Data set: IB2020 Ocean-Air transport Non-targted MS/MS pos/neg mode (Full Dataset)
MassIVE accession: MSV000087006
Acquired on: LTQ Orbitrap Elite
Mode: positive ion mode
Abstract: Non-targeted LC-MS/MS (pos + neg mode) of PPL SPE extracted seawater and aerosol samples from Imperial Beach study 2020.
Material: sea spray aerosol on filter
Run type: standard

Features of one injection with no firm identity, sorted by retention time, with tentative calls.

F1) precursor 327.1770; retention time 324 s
123.0412 11 C5H8NaO2+
137.0568 4 C6H10NaO2+
138.0647 4
181.0829 76 C8H14NaO3+
195.0986 14 C9H16NaO3+
197.0778 59 C8H14NaO4+
269.1352 18
297.1294 4 C13H22NaO6+ (C2H6 lost)
327.1766 100 precursor
Result: Best ion formula, uncertain: C15H28NaO6+.

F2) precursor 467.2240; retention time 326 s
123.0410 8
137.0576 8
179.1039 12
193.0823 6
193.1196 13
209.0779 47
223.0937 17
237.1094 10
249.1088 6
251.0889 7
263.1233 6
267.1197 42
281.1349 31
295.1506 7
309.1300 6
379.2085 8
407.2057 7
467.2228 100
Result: Ranked ion formulas (unconfirmed): C22H36NaO9+ (score 0.34, explains 100%). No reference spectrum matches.

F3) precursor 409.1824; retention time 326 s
123.0412 8 C5H8NaO2+
181.0832 7 C8H14NaO3+
193.0835 5 C9H14NaO3+
195.0992 4 C9H16NaO3+
209.0779 30 C9H14NaO4+
223.0935 22 C10H16NaO4+
237.1089 16 C11H18NaO4+
239.0887 5
251.1241 8 C12H20NaO4+
267.1188 3 C12H20NaO5+
295.1498 5 C14H24NaO5+
321.1659 11
349.1240 5 C16H22NaO7+ (C3H8O lost)
349.1613 6 C17H26NaO6+ (C2H4O2 lost)
351.1402 3
351.1761 9
391.1696 4 C19H28NaO7+ (H2O lost)
409.1788 100 precursor
Result: Best ion formula, uncertain: C19H30NaO8+.

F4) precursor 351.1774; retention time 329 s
121.0620 5 C6H10NaO+
123.0413 5 C5H8NaO2+
137.0570 3 C6H10NaO2+
163.0726 2 C8H12NaO2+
179.0674 7 C8H12NaO3+
181.0832 5 C8H14NaO3+
193.0832 5 C9H14NaO3+
196.0700 1
209.0781 5 C9H14NaO4+
219.0985 1 C11H16NaO3+
237.1090 5 C11H18NaO4+
263.1240 1 C13H20NaO4+ (C4H8O2 lost)
263.1616 2
291.1218 2
291.1532 2
293.1351 14
333.1644 2 C17H26NaO5+ (H2O lost)
351.1768 100 precursor
Result: Likely formula C17H28O6 ([M+Na]+, ion C17H28NaO6+).

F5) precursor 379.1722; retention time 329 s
123.0417 1 C5H8NaO2+
179.0680 1 C8H12NaO3+
191.0675 2 C9H12NaO3+
193.0832 3 C9H14NaO3+
209.0779 17 C9H14NaO4+
219.0983 2 C11H16NaO3+
233.1147 3 C12H18NaO3+
235.0940 2
249.1086 5 C12H18NaO4+
277.1778 2
291.1573 7
291.1930 1
319.1150 4 C15H20NaO6+ (C3H8O lost)
319.1520 5
321.1297 7
333.1674 3 C17H26NaO5+ (CH2O2 lost)
361.1625 5 C18H26NaO6+ (H2O lost)
379.1724 100 precursor
Result: Likely formula C18H28O7 ([M+Na]+, ion C18H28NaO7+).

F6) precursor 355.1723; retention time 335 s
193.1194 4 C10H18NaO2+
197.0781 65 C8H14NaO4+
209.0780 91 C9H14NaO4+
325.1251 5 C14H22NaO7+ (C2H6 lost)
355.1719 100 precursor
Result: Best ion formula, uncertain: C16H28NaO7+. This ion alone may not settle the call.

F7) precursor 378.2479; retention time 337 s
97.0639 33 C6H9O+
101.0588 39 C5H9O2+
109.0639 18 C7H9O+
112.9014 23
115.0748 100 C6H11O2+
123.0797 52
125.0581 37 C7H9O2+
130.1745 17
141.0902 25 C8H13O2+
169.0844 31 C9H13O3+
229.8513 19
230.1211 42
276.1630 48
290.1407 18
294.1190 16
296.9926 18
318.1372 58
360.1461 22
Result: Best ion formula, uncertain: C18H36NO7+.

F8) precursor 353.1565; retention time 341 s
123.0414 10 C5H8NaO2+
123.0806 2
125.0202 4 C4H6NaO3+
137.0572 5 C6H10NaO2+
163.0724 4 C8H12NaO2+
165.0519 4 C7H10NaO3+
181.0834 5 C8H14NaO3+
196.0715 2
207.1013 2 C12H15O3+
223.0937 22 C10H16NaO4+
233.1138 4 C12H18NaO3+
237.1084 3 C11H18NaO4+
239.0881 3 C10H16NaO5+
255.0833 8
265.1399 3 C13H22NaO4+ (C3H4O3 lost)
293.1371 4 C16H21O5+ (H5NaO2 lost)
295.1530 4 C16H23O5+ (H3NaO2 lost)
353.1576 100 precursor
Result: Likely formula C16H26O7 ([M+Na]+, ion C16H26NaO7+).

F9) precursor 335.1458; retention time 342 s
193.0833 2 C9H14NaO3+
247.1299 18 C13H20NaO3+ (C3H4O3 lost)
273.1460 2 C15H22NaO3+ (CH2O3 lost)
275.1248 32 C14H20NaO4+ (C2H4O2 lost)
277.1403 3
289.1408 4 C15H22NaO4+ (CH2O2 lost)
317.1344 3 C16H22NaO5+ (H2O lost)
317.1718 3
335.1449 100 precursor
Result: Likely formula C16H24O6 ([M+Na]+, ion C16H24NaO6+).

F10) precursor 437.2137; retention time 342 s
179.0674 8 C8H12NaO3+
193.0832 8 C9H14NaO3+
209.0781 18 C9H14NaO4+
223.0924 5 C10H16NaO4+
237.1090 14 C11H18NaO4+
249.1097 7
251.1251 11
267.1199 16
281.1348 7 C13H22NaO5+
291.1199 5 C14H20NaO5+
291.1564 28 C15H24NaO4+
323.1455 6
349.1608 6
349.1975 14
377.1549 5 C18H26NaO7+ (C3H8O lost)
377.1924 8 C19H30NaO6+ (C2H4O2 lost)
379.1727 7
437.2155 100 precursor
Result: Likely formula C21H34O8 ([M+Na]+, ion C21H34NaO8+).

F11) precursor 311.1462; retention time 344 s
95.0467 8 C4H8NaO+
121.0623 9 C6H10NaO+
123.0412 64 C5H8NaO2+
123.0802 10
137.0568 64 C6H10NaO2+
165.0518 8 C7H10NaO3+
165.0891 11 C8H14NaO2+
167.0689 7 C9H11O3+
167.1042 11 C8H16NaO2+
179.0678 13 C8H12NaO3+
181.0830 72 C8H14NaO3+
197.0788 7
223.1658 8 C12H24NaO2+ (C2O4 lost)
237.1089 41 C11H18NaO4+ (C3H6O2 lost)
253.1413 7
283.1691 8
293.1378 8
311.1460 100 precursor
Result: Likely formula C14H24O6 ([M+Na]+, ion C14H24NaO6+). This scan alone may not settle the call.

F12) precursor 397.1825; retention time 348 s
123.0412 52 C5H8NaO2+
137.0572 39 C6H10NaO2+
163.0726 23 C8H12NaO2+
169.0470 38 C6H10NaO4+
177.0888 17 C9H14NaO2+
179.1039 19 C9H16NaO2+
181.0833 15 C8H14NaO3+
193.0835 17 C9H14NaO3+
197.0780 28 C8H14NaO4+
207.0989 63 C10H16NaO3+
209.0780 100 C9H14NaO4+
237.1094 27
251.0894 16 C11H16NaO5+
251.1249 38 C12H20NaO4+
267.1195 60 C12H20NaO5+
309.1303 19
323.1460 21
397.1782 90 precursor
Result: Likely formula C18H30O8 ([M+Na]+, ion C18H30NaO8+). This scan alone may not settle the call.

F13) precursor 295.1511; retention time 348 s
111.0045 3 C3H4NaO3+
123.0412 6 C5H8NaO2+
123.0801 2
151.0753 1 C9H11O2+
163.0729 1 C8H12NaO2+
165.0892 1 C10H13O2+
177.0879 6 C9H14NaO2+
179.1036 4 C9H16NaO2+
207.1348 10 C11H20NaO2+ (C3H4O3 lost)
221.1143 3 C11H18NaO3+ (C3H6O2 lost)
223.0940 2
231.1375 1
233.1505 3 C13H22NaO2+ (CH2O3 lost)
235.1300 9 C12H20NaO3+ (C2H4O2 lost)
237.1088 5 C11H18NaO4+ (C3H6O lost)
249.1458 3 C13H22NaO3+ (CH2O2 lost)
277.1404 15 C14H22NaO4+ (H2O lost)
295.1505 100 precursor
Result: Likely formula C14H24O5 ([M+Na]+, ion C14H24NaO5+).

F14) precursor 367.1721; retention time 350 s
59.0495 5 C3H7O+
117.0906 6 C6H13O2+
123.0412 14 C5H8NaO2+
179.0674 5 C8H12NaO3+
181.0830 28 C8H14NaO3+
193.0828 21 C9H14NaO3+
197.0781 5 C8H14NaO4+
209.0777 8 C9H14NaO4+
221.1149 6 C11H18NaO3+
237.1092 17 C11H18NaO4+
249.1084 6 C12H18NaO4+
279.1569 10
293.1345 6 C14H22NaO5+ (C3H6O2 lost)
307.1504 29 C15H24NaO5+ (C2H4O2 lost)
309.1304 7
309.1661 7
349.1605 7 C17H26NaO6+ (H2O lost)
367.1707 100 precursor
Result: Best ion formula, uncertain: C17H28NaO7+.

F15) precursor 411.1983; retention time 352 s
123.0412 17 C5H8NaO2+
125.0209 17 C4H6NaO3+
137.0570 12 C6H10NaO2+
163.0733 11 C8H12NaO2+
179.0673 41 C8H12NaO3+
181.0827 12 C8H14NaO3+
193.0831 15 C9H14NaO3+
209.0775 22 C9H14NaO4+
221.1134 13 C11H18NaO3+
223.0932 41 C10H16NaO4+
265.1050 11 C12H18NaO5+
281.0988 13 C12H18NaO6+
281.1349 46 C13H22NaO5+
323.1458 24
323.1825 12
337.1636 15 C18H25O6+ (CH7NaO2 lost)
351.1785 13
411.1953 100 precursor
Result: Likely formula C19H32O8 ([M+Na]+, ion C19H32NaO8+).

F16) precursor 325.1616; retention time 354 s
123.0410 5 C5H8NaO2+
123.0800 4
139.0357 3 C5H8NaO3+
139.0744 3 C8H11O2+
153.0511 3 C6H10NaO3+
169.0464 3 C6H10NaO4+
179.0674 26 C8H12NaO3+
181.0837 4 C8H14NaO3+
193.0838 3 C9H14NaO3+
197.0778 36 C8H14NaO4+
209.0780 7 C9H14NaO4+
237.1093 11 C11H18NaO4+ (C4H8O2 lost)
251.1242 4 C12H20NaO4+ (C3H6O2 lost)
265.1411 3 C13H22NaO4+ (C2H4O2 lost)
267.1189 9 C12H20NaO5+ (C3H6O lost)
295.1134 3 C13H20NaO6+ (C2H6 lost)
307.1517 4 C15H24NaO5+ (H2O lost)
325.1605 100 precursor
Result: Likely formula C15H26O6 ([M+Na]+, ion C15H26NaO6+).

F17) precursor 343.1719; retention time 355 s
95.0450 5
123.0412 37 C5H8NaO2+
125.0207 6 C4H6NaO3+
137.0568 37 C6H10NaO2+
138.0649 7
139.0361 10 C5H8NaO3+
153.0502 4
165.0519 7 C7H10NaO3+
179.1035 6 C9H16NaO2+
181.0830 26 C8H14NaO3+
183.0623 52 C7H12NaO4+
195.0979 4 C9H16NaO3+
197.0763 6 C8H14NaO4+
211.0934 48 C9H16NaO4+
237.1087 5 C11H18NaO4+
239.0885 8 C10H16NaO5+
255.1194 100 C11H20NaO5+ (C4H8O2 lost)
343.1729 89 precursor
Result: Likely formula C15H28O7 ([M+Na]+, ion C15H28NaO7+).

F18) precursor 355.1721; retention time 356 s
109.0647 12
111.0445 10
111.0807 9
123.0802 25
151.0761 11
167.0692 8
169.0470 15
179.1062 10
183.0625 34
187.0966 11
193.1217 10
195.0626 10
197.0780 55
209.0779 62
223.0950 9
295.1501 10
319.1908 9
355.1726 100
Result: Precursor loses C2H4O2 to 295.1501. By mass alone: 111.0807 C7H11O+, 111.0445 C6H7O2+. Ranked ion formulas (unconfirmed): C16H28NaO7+ (score 0.22, explains 88%). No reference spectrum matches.

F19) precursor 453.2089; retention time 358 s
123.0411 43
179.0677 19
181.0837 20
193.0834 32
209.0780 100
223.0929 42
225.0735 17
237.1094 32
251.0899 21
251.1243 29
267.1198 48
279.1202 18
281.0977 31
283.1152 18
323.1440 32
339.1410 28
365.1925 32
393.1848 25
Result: Precursor loses C2H4O2 to 393.1848. Ranked ion formulas (unconfirmed): C21H34NaO9+ (score 0.17, explains 100%). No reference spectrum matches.

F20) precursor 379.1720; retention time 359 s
123.0408 3 C5H8NaO2+
179.0674 4 C8H12NaO3+
191.0671 3 C9H12NaO3+
193.0831 8 C9H14NaO3+
209.0777 11 C9H14NaO4+
223.0923 4 C10H16NaO4+
231.1348 34 C13H20NaO2+
251.1245 12 C12H20NaO4+
265.1037 7 C12H18NaO5+
291.1567 14
291.1919 4 C16H28NaO3+ (C2O4 lost)
301.1399 6 C16H22NaO4+ (C2H6O3 lost)
319.1152 4 C15H20NaO6+ (C3H8O lost)
319.1500 51 C16H24NaO5+ (C2H4O2 lost)
321.1669 4
361.1598 4 C18H26NaO6+ (H2O lost)
361.1987 8
379.1728 100 precursor
Result: Likely formula C18H28O7 ([M+Na]+, ion C18H28NaO7+).

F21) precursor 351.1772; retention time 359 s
123.0413 4 C5H8NaO2+
137.0572 2 C6H10NaO2+
179.0676 5 C8H12NaO3+
181.0833 4 C8H14NaO3+
193.0830 6 C9H14NaO3+
221.1157 3 C13H17O3+
237.1093 12 C11H18NaO4+
251.1256 4
263.1614 4
265.1411 2
277.1419 2
291.1211 2 C14H20NaO5+ (C3H8O lost)
291.1558 14 C15H24NaO4+ (C2H4O2 lost)
293.1356 8
293.1708 2 C15H26NaO4+ (C2H2O2 lost)
305.1727 2 C16H26NaO4+ (CH2O2 lost)
333.1673 3 C17H26NaO5+ (H2O lost)
351.1775 100 precursor
Result: Best ion formula, uncertain: C17H28NaO6+. This scan alone may not settle the call.

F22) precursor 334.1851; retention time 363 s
69.0701 15 C5H9+
95.0855 25 C7H11+
97.0643 100 C6H9O+
99.0807 14 C6H11O+
101.0597 41 C5H9O2+
109.0649 27 C7H9O+
111.0440 22 C6H7O2+
113.0597 51 C6H9O2+
115.0753 38 C6H11O2+
123.0800 25
131.0702 36 C6H11O3+
133.9907 16
137.0960 17 C9H13O+
149.0592 24 C9H9O2+
169.0854 34 C9H13O3+
171.1013 26 C9H15O3+
236.1384 15 C14H20O3+•
249.2110 14
Result: Likely formula C15H24O7 ([M+NH4]+, ion C15H28NO7+).

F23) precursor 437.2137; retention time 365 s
123.0411 5 C5H8NaO2+
179.0679 6 C8H12NaO3+
193.0829 10 C9H14NaO3+
209.0779 16 C9H14NaO4+
223.0933 7 C10H16NaO4+
237.1087 13 C11H18NaO4+
251.1244 13 C12H20NaO4+
265.1040 8
267.1196 12
279.1180 5 C13H20NaO5+
281.1335 5 C13H22NaO5+
293.1360 5
323.1444 8 C15H24NaO6+
349.1958 12 C18H30NaO5+ (C3H4O3 lost)
377.1585 6
377.1929 7 C19H30NaO6+ (C2H4O2 lost)
379.1724 7
437.2133 100 precursor
Result: Likely formula C21H34O8 ([M+Na]+, ion C21H34NaO8+).

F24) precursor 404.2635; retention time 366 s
97.0642 52 C6H9O+
99.0434 100 C5H7O2+
101.0593 19 C5H9O2+
109.0644 26 C7H9O+
109.1006 18 C8H13+
115.0746 41 C6H11O2+
121.1003 23 C9H13+
123.0801 57
137.0956 42 C9H13O+
139.1111 15 C9H15O+
141.0900 15 C8H13O2+
157.0853 65 C8H13O3+
169.0849 57 C9H13O3+
181.1211 25 C11H17O2+
199.0960 43 C10H15O4+
267.1577 61
307.1900 16 C18H27O4+ (C2H11NO3 lost)
325.1991 35 C18H29O5+ (C2H9NO2 lost)
Result: Best ion formula, uncertain: C20H38NO7+.

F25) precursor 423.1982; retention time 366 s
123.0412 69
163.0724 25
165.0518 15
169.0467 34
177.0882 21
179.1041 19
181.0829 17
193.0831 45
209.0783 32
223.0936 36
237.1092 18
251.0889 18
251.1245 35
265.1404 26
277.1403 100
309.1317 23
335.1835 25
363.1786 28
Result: Precursor loses C2H4O2 to 363.1786, C6H10O4 to 277.1403. Ranked ion formulas (unconfirmed): C20H32NaO8+ (score 0.37, explains 100%). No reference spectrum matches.
